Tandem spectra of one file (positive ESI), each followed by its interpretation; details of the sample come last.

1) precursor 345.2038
55.0552, 90 "C4H7+"
67.0551, 100 "C5H7+"
81.0704, 160 "C6H9+"
88.0763, 100
91.0549, 100 "C7H7+"
95.0858, 140 "C7H11+"
105.0699, 100 "C8H9+"
106.1257, 80
107.0862, 90 "C8H11+"
109.9419, 80
117.0692, 80 "C9H9+"
345.2039, 10000 "precursor"
Assignment: Likely formula C19H30O4 ([M+Na]+, ion C19H30NaO4+). Collision energy 27.5.

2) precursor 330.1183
69.0342, 720 "C4H5O+"
70.0660, 750 "C4H8N+"
78.0345, 1429 "C5H4N+"
81.0342, 1440 "C5H5O+"
85.0291, 1000 "C4H5O2+"
86.0972, 320
96.0449, 580 "C5H6NO+"
97.0289, 560 "C5H5O2+"
98.9847, 5078
99.0446, 370
106.0292, 6382 "C6H4NO+"
109.0289, 900 "C6H5O2+"
124.0396, 10000 "C6H6NO2+"
127.0393, 710 "C6H7O3+"
153.0181, 390
232.0600, 420 "C12H10NO4+ loss of C2H10O4"
250.0711, 2949 "C12H12NO5+ loss of C2H8O3"
268.0817, 2300 "C12H14NO6+ loss of C2H6O2"
Assignment: Likely formula C14H19NO8 ([M+H]+, ion C14H20NO8+). Collision energy 27.5.
Structure candidates for C14H19NO8 [M+H]+, most likely first: O=C(OCC1OC(OCCO)C(O)C(O)C1O)c1cccnc1 (in silico) 0.19; none of these 0.81

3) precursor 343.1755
69.0343, 1730 "C4H5O+"
81.0341, 810 "C5H5O+"
81.0706, 1050 "C6H9+"
85.0291, 3650 "C4H5O2+"
93.0705, 1320 "C7H9+"
95.0497, 1880 "C6H7O+"
97.0289, 1310 "C5H5O2+"
105.0701, 890 "C8H9+"
107.0858, 1020 "C8H11+"
121.1014, 1639 "C9H13+"
125.0600, 1110 "C7H9O2+"
127.0391, 970 "C6H7O3+"
135.1171, 830 "C10H15+"
145.1013, 1899 "C11H13+"
163.1119, 10000 "C11H15O+"
175.0391, 1660 "C10H7O3+"
181.0492, 1390 "C9H9O4+"
181.1223, 1890 "C11H17O2+"
Assignment: Likely formula C17H26O7 ([M+H]+, ion C17H27O7+). Collision energy 27.5.
Structure candidates for C17H26O7 [M+H]+, most likely first: Jasmolone glucoside, CCC=CCC1=C(C)C(OC2OC(CO)C(O)C(O)C2O)CC1=O 0.13; none of these 0.87

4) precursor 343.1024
53.0395, 270
65.0394, 590 "C5H5+"
67.0551, 260
69.0343, 720 "C4H5O+"
81.0342, 1630 "C5H5O+"
85.0291, 1130 "C4H5O2+"
95.0498, 520 "C6H7O+"
97.0290, 270
99.0447, 280
109.0288, 660 "C6H5O2+"
110.0365, 340
137.0598, 530 "C8H9O2+"
140.0470, 1379 "C7H8O3+•"
155.0706, 430 "C8H11O3+"
171.0650, 250
181.0496, 10000 "C9H9O4+"
199.0602, 420 "C9H11O5+"
325.0918, 1200 "C15H17O8+ loss of H2O"
Assignment: [M+H-H2O]+ of C15H20O10; a weak lead is COc1cc(C(=O)OCC2OC(O)C(O)C(O)C2O)cc(OC)c1O or something close to it. Likely class: Tannins. Collision energy 27.5.
Structure candidates for C15H20O10 [M+H-H2O]+, most likely first: COc1cc(C(=O)OCC2OC(O)C(O)C(O)C2O)cc(OC)c1O 0.57; Benzoic acid + 1O, 2MeO, O-Hex, COc1cc(C(=O)OC2OC(CO)C(O)C(O)C2O)cc(OC)c1O 0.05; none of these 0.38

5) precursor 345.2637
55.0552, 7881 "C4H7+"
57.0344, 2529 "C3H5O+"
67.0551, 8271 "C5H7+"
69.0707, 9019 "C5H9+"
79.0549, 3311 "C6H7+"
81.0706, 9839 "C6H9+"
83.0862, 5762 "C6H11+"
91.0549, 2600 "C7H7+"
93.0705, 4170 "C7H9+"
95.0861, 10000 "C7H11+"
97.1017, 4089 "C7H13+"
107.0860, 2629 "C8H11+"
109.1016, 4341 "C8H13+"
121.1013, 2839 "C9H13+"
135.1170, 3059 "C10H15+"
191.0341, 5610
327.2534, 5532 "C19H35O4+ loss of H2O"
345.2654, 4221 "precursor"
Assignment: Tentatively the lipid MG 16:1;O (C19H36O5, [M+H]+). Collision energy 27.5.

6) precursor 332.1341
61.0292, 300
67.0550, 300
69.0344, 690 "C4H5O+"
70.0659, 340
81.0342, 240
85.0291, 600 "C4H5O2+"
97.0290, 400 "C5H5O2+"
106.0656, 530 "C7H8N+"
108.0812, 10000 "C7H10N+"
121.0651, 210
123.0683, 480
124.0760, 1740 "C7H10NO+"
134.0602, 2080 "C8H8NO+"
136.0759, 1350 "C8H10NO+"
152.0707, 8599 "C8H10NO2+"
170.0812, 2100 "C8H12NO3+"
314.1235, 4050 "C14H20NO7+ loss of H2O"
332.1345, 5361 "precursor"
Assignment: [M+H]+ of C14H21NO8; a weak lead is Pyridoxine + O-Hex, Cc1ncc(COC2OC(CO)C(O)C(O)C2O)c(CO)c1O or something close to it. Collision energy 27.5.
Structure candidates for C14H21NO8 [M+H]+, most likely first: Pyridoxine + O-Hex, Cc1ncc(COC2OC(CO)C(O)C(O)C2O)c(CO)c1O 0.24; Cc1ncc(COCC2OC(O)C(O)C(O)C2O)c(CO)c1O 0.06; Cc1ncc(COC2(CO)OC(CO)C(O)C2O)c(CO)c1O 0.04; none of these 0.66

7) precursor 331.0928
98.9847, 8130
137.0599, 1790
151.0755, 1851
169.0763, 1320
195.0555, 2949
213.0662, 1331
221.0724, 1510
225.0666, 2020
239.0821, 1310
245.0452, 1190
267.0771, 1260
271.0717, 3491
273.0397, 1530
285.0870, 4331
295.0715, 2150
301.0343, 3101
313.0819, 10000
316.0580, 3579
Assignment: Losses from the precursor: H2O to 313.0819, 2 H2O to 295.0715, CH2O2 to 285.0870, C2H4O2 to 271.0717. By mass alone: 151.0755 C9H11O2+, 137.0599 C8H9O2+. No formula scored well. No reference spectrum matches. Collision energy 27.5.

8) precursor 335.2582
55.0552, 1689 "C4H7+"
57.0345, 2100 "C3H5O+"
67.0551, 6670 "C5H7+"
69.0707, 1580 "C5H9+"
79.0550, 3840 "C6H7+"
81.0706, 7212 "C6H9+"
91.0548, 1760 "C7H7+"
93.0705, 4121 "C7H9+"
95.0861, 5889 "C7H11+"
105.0704, 1360 "C8H9+"
107.0861, 2020 "C8H11+"
109.1017, 2529 "C8H13+"
119.0859, 1030 "C9H11+"
121.1016, 1880 "C9H13+"
135.1169, 1410 "C10H15+"
149.1329, 1140 "C11H17+"
261.2218, 1190 "C18H29O+ loss of C3H6O2"
335.2584, 10000 "precursor"
Assignment: Tentatively the lipid MG 18:3 (C21H36O4, [M+H-H2O]+). Collision energy 27.5.

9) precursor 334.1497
55.0551, 690 "C4H7+"
69.0344, 770 "C4H5O+"
71.0498, 360
81.0705, 1890 "C6H9+"
82.0658, 2209 "C5H8N+"
83.0862, 850 "C6H11+"
85.0291, 1580 "C4H5O2+"
85.0654, 390
97.0289, 560 "C5H5O2+"
98.0969, 370
108.0813, 460 "C7H10N+"
109.0652, 1600 "C7H9O+"
126.0916, 5269 "C7H12NO+"
127.0756, 1740 "C7H11O2+"
153.0183, 650 "C7H5O4+"
154.0863, 6719 "C8H12NO2+"
155.0703, 3579 "C8H11O3+"
172.0969, 10000 "C8H14NO3+"
Assignment: Likely formula C14H23NO8 ([M+H]+, ion C14H24NO8+). Collision energy 27.5.

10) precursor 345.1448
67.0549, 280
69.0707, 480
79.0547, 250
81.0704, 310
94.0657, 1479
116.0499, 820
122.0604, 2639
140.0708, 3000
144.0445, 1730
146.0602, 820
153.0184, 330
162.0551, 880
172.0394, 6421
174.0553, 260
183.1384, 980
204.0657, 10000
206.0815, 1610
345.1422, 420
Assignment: Formula candidates: C18H21N2O5+, score 0.76. If right, neutral C18H20N2O5, [M+H]+. Under C18H21N2O5+: fragments: 206.0815 C11H12NO3+, 204.0657 C11H10NO3+, 172.0394 C10H6NO2+, 162.0551 C9H8NO2+, 146.0602 C9H8NO+, 144.0445 C9H6NO+, 140.0708 C7H10NO2+, 122.0604 C7H8NO+, 116.0499 C8H6N+, 94.0657 C6H8N+, 69.0707 C5H9+. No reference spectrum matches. Collision energy 27.5.

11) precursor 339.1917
72.0816, 720 "C4H10N+"
85.0291, 1260 "C4H5O2+"
89.0391, 510 "C7H5+"
97.0291, 480 "C5H5O2+"
117.0339, 2070 "C8H5O+"
121.0649, 460 "C8H9O+"
136.0762, 560 "C8H10NO+"
137.0599, 690 "C8H9O2+"
141.0183, 550 "C6H5O4+"
145.0285, 6558 "C9H5O2+"
147.0442, 800 "C9H7O2+"
149.0597, 770 "C9H9O2+"
162.0314, 810
164.0707, 600 "C9H10NO2+"
177.0546, 10000 "C10H9O3+"
219.0651, 1490
251.0915, 5679 "C13H15O5+ loss of C4H12N2"
339.1916, 3750 "precursor"
Assignment: Tentative composition C17H27N2O5+. Collision energy 27.5.

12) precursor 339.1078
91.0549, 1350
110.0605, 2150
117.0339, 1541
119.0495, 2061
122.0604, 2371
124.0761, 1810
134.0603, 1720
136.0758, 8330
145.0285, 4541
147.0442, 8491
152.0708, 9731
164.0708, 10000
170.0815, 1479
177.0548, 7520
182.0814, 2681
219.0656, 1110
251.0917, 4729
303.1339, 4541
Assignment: Likely formula C16H18O8 ([M+H]+, ion C16H19O8+). Much of the strong signal is not assigned to this ion. Collision energy 27.5.

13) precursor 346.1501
70.0408, 1770
79.0551, 1110 "C6H7+"
81.0704, 970 "C6H9+"
91.0547, 840 "C7H7+"
100.1125, 1010
105.0705, 1260 "C8H9+"
107.0495, 740 "C7H7O+"
115.0757, 740 "C6H11O2+"
119.0861, 800 "C9H11+"
133.1015, 1230 "C10H13+"
143.0858, 2140 "C11H11+"
147.0804, 1530 "C10H11O+"
161.0964, 10000 "C11H13O+"
165.0911, 730 "C10H13O2+"
189.0914, 3301 "C12H13O2+"
207.1019, 5830 "C12H15O3+"
300.0954, 770
302.1758, 1730
Assignment: Likely formula C15H20O8 ([M+NH4]+, ion C15H24NO8+). Collision energy 27.5.

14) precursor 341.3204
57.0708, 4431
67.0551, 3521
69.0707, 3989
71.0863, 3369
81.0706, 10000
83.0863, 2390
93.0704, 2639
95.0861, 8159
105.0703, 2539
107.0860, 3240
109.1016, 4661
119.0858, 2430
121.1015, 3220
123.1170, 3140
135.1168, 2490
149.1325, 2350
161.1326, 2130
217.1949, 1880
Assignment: By mass alone: 161.1326 C12H17+, 149.1325 C11H17+, 135.1168 C10H15+, 123.1170 C9H15+, 121.1015 C9H13+, 119.0858 C9H11+, 109.1016 C8H13+, 107.0860 C8H11+, 105.0703 C8H9+, 95.0861 C7H11+, 93.0704 C7H9+. No formula scored well. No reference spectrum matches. Collision energy 27.5.

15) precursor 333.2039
57.0707, 350 "C4H9+"
67.0549, 310 "C5H7+"
79.0550, 450 "C6H7+"
81.0706, 340 "C6H9+"
87.0447, 300 "C4H7O2+"
88.0765, 250
91.0548, 420 "C7H7+"
93.0705, 300 "C7H9+"
95.0862, 250 "C7H11+"
98.9847, 3210
105.0703, 420 "C8H9+"
117.0705, 260 "C9H9+"
119.0857, 540 "C9H11+"
133.1015, 310 "C10H13+"
135.1169, 250 "C10H15+"
176.9888, 290
315.1950, 350
333.2040, 10000 "precursor"
Assignment: Likely formula C18H30O4 ([M+Na]+, ion C18H30NaO4+). Collision energy 27.5.

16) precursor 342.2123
55.0551, 1010 "C4H7+"
57.0708, 1230 "C4H9+"
69.0343, 440 "C4H5O+"
70.0659, 530
83.0863, 400 "C6H11+"
85.0291, 1780 "C4H5O2+"
89.0604, 3521 "C4H9O2+"
97.0291, 600 "C5H5O2+"
101.0967, 2390 "C6H13O+"
107.0706, 3821 "C4H11O3+"
121.0652, 910 "C8H9O+"
127.0393, 300
145.0497, 420 "C6H9O4+"
163.1123, 370
163.1330, 10000 "C8H19O3+"
169.0664, 210
178.2216, 210
183.1500, 270
Assignment: [M+NH4]+ of C14H28O8; probably CCCCOCCOCCOC1OC(CO)C(O)C(O)C1O or a near isomer. Collision energy 27.5.
Structure candidates for C14H28O8 [M+NH4]+, most likely first: CCCCOCCOCCOC1OC(CO)C(O)C(O)C1O 0.73; none of these 0.27

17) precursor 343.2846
55.0551, 1680 "C4H7+"
67.0552, 1350 "C5H7+"
69.0707, 10000 "C5H9+"
81.0706, 4390 "C6H9+"
85.0656, 1080 "C5H9O+"
93.0706, 1360 "C7H9+"
95.0861, 4280 "C7H11+"
105.0704, 920 "C8H9+"
107.0861, 1290 "C8H11+"
109.1015, 1530 "C8H13+"
111.1172, 2469 "C8H15+"
121.1013, 1140 "C9H13+"
123.1173, 1530 "C9H15+"
139.1120, 2070 "C9H15O+"
181.0500, 1150
191.0341, 1140
307.2635, 1851 "C20H35O2+ loss of 2 H2O"
325.2743, 1120 "C20H37O3+ loss of H2O"
Assignment: Likely formula C20H38O4 ([M+H]+, ion C20H39O4+). Collision energy 27.5.

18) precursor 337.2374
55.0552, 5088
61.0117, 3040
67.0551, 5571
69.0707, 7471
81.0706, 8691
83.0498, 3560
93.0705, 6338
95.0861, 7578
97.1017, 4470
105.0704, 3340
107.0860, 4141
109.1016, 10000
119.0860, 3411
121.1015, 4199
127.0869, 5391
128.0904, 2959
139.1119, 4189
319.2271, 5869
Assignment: Losses from the precursor: H2O to 319.2271. By mass alone: 139.1119 C9H15O+, 127.0869 C6H11N2O+, 121.1015 C9H13+, 119.0860 C9H11+, 109.1016 C8H13+, 107.0860 C8H11+, 105.0704 C8H9+, 97.1017 C7H13+, 95.0861 C7H11+, 93.0705 C7H9+. No formula scored well. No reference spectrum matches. Collision energy 27.5.

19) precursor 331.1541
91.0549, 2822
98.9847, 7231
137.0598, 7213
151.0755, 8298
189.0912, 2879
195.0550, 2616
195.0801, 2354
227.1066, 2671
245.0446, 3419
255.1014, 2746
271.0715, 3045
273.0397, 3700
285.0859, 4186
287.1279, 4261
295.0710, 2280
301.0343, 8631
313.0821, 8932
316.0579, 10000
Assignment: Likely formula C19H22O5 ([M+H]+, ion C19H23O5+). Collision energy 27.5.

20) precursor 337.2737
55.0551, 4209 "C4H7+"
57.0344, 2440 "C3H5O+"
67.0551, 8101 "C5H7+"
69.0707, 4541 "C5H9+"
79.0550, 2170 "C6H7+"
81.0706, 8091 "C6H9+"
83.0862, 2300 "C6H11+"
91.0549, 1200 "C7H7+"
93.0705, 2300 "C7H9+"
95.0861, 5952 "C7H11+"
97.1017, 1170 "C7H13+"
105.0703, 870 "C8H9+"
107.0859, 1110 "C8H11+"
109.1016, 1940 "C8H13+"
119.0860, 900 "C9H11+"
121.1015, 920 "C9H13+"
123.1171, 750 "C9H15+"
337.2736, 10000 "precursor"
Assignment: Probably MG 18:2, C21H38O4, as [M+H-H2O]+. Collision energy 27.5.

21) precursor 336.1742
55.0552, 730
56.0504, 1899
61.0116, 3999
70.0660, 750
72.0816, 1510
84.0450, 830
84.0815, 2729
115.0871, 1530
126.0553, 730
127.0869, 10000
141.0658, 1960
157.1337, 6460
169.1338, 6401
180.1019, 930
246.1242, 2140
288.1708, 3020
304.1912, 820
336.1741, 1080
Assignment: Losses from the precursor: CH4S to 288.1708. By mass alone: 169.1338 C9H17N2O+, 157.1337 C8H17N2O+, 141.0658 C6H9N2O2+, 127.0869 C6H11N2O+, 126.0553 C6H8NO2+, 115.0871 C5H11N2O+, 84.0450 C4H6NO+. Formula candidates: C17H26N3O2S+, score 0.42. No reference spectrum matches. Collision energy 27.5.

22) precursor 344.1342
69.0344, 520 "C4H5O+"
78.0346, 420
81.0341, 470 "C5H5O+"
85.0291, 1890 "C4H5O2+"
91.0547, 520 "C7H7+"
97.0292, 500 "C5H5O2+"
106.0292, 1100
109.0288, 240
119.0496, 1899 "C8H7O+"
123.0444, 250
124.0396, 1479
127.0393, 520 "C6H7O3+"
145.0498, 350
147.0442, 10000 "C9H7O2+"
165.0549, 5381 "C9H9O3+"
250.0719, 510 "C12H12NO5+ loss of C3H10O3"
268.0833, 490
Assignment: [M+NH4]+ of C15H18O8; a weak lead is Coumaroyl Hexoside, O=C(C=Cc1ccc(O)cc1)OC1OC(CO)C(O)C(O)C1O or something close to it. Collision energy 27.5.
Structure candidates for C15H18O8 [M+NH4]+, most likely first: Coumaroyl Hexoside, O=C(C=Cc1ccc(O)cc1)OC1OC(CO)C(O)C(O)C1O 0.53; O=C(C=Cc1ccccc1O)OC1OC(CO)C(O)C(O)C1O 0.05; O=C(C=Cc1ccc(O)cc1)OCC1OC(O)C(O)C(O)C1O 0.04; O=C(O)C=Cc1ccc(OC2OC(CO)C(O)C(O)C2O)cc1 0.04; none of these 0.34

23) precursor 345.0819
79.0185, 450 "C5H3O+"
107.0137, 220
109.0290, 200
125.0234, 280
127.0397, 220
139.0391, 230
143.0342, 550 "C6H7O4+"
153.0184, 10000 "C7H5O4+ (piece *C(=O)c1cc(O)c(O)c(O)c1)"
Assignment: [M+H]+ of C14H16O10, probably Theogallin, O=C(OC1CC(O)(C(=O)O)CC(O)C1O)c1cc(O)c(O)c(O)c1. Collision energy 27.5.
Structure candidates for C14H16O10 [M+H]+, most likely first: Theogallin, O=C(OC1CC(O)(C(=O)O)CC(O)C1O)c1cc(O)c(O)c(O)c1 0.71; 4-O-Galloylquinic acid, O=C(OC1C(O)CC(O)(C(=O)O)CC1O)c1cc(O)c(O)c(O)c1 0.11; O=C(OC1(C(=O)O)CC(O)C(O)C(O)C1)c1cc(O)c(O)c(O)c1 0.10; O=C(O)C1(O)CC(O)C(O)C(O)(C(=O)c2cc(O)c(O)c(O)c2)C1 0.04; none of these 0.04

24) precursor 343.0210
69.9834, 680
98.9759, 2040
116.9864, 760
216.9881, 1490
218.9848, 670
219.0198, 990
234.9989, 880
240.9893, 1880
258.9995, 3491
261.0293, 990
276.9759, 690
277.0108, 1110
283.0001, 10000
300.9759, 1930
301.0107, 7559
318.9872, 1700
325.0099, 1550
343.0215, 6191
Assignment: Likely metal adduct ion. Collision energy 27.5.

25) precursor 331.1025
70.0658, 380
95.0495, 200
98.9847, 2529
122.0601, 240
123.0444, 800 "C7H7O2+"
127.0395, 310
137.0599, 320
140.0707, 460
151.0391, 1520 "C8H7O3+"
151.0754, 370
169.0497, 10000 "C8H9O4+"
172.0393, 480
176.9893, 210
190.0500, 1510
Assignment: [M+H]+ of C14H18O9; probably Phloracetophenone 4'-O-glucoside, CC(=O)c1c(O)cc(OC2OC(CO)C(O)C(O)C2O)cc1O or a near isomer. Collision energy 27.5.
Structure candidates for C14H18O9 [M+H]+, most likely first: Myrciaphenone A, CC(=O)c1c(O)cc(O)cc1OC1OC(CO)C(O)C(O)C1O 0.16; Phloracetophenone 4'-O-glucoside, CC(=O)c1c(O)cc(OC2OC(CO)C(O)C(O)C2O)cc1O 0.11; none of these 0.73

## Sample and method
Organism listed for the study: Calliandra haematocephala
Mass spectrometer: Q Exactive
Study: Reference metabolome of Calliandra haematocephala, several tissues, redundant spectra removed
